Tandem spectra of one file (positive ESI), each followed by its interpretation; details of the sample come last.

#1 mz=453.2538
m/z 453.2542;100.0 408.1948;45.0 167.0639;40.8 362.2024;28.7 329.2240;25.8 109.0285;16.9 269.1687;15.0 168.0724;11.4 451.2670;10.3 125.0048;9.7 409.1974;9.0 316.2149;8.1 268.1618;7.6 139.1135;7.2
Mass differences fit C2H7N to 408.1948. No confident formula. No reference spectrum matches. Retention time: 192 s.

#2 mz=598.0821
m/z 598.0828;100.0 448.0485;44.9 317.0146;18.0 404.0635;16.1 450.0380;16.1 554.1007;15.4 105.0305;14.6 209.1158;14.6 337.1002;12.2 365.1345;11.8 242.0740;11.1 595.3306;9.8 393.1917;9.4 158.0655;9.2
No confident formula. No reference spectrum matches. Retention time: 225 s.

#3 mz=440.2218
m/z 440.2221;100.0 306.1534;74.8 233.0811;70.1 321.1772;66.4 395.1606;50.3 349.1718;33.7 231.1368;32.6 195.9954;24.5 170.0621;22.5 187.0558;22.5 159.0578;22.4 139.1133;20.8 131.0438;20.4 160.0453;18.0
Mass differences fit C2H7N to 395.1606. No confident formula. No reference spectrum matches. Retention time: 194 s.

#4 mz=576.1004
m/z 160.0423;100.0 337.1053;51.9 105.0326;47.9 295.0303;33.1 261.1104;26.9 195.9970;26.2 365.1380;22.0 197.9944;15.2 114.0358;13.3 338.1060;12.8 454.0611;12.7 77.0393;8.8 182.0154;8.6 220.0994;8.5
Low-mass fragments fit 77.0393 C6H5+. Formula candidates: C17H28N3O15P2+, score 0.29. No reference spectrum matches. Retention time: 226 s.

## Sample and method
Organism or sample type: Homo sapiens
MS platform: maXis
Preparation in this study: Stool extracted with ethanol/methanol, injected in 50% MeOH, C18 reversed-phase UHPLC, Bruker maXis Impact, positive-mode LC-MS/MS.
This injection: recent antibiotic use: <1 month; extract: ethanol extraction; material: stool
Project: CMI - UVA Fecal Metabolomics 10.11.2018
Repository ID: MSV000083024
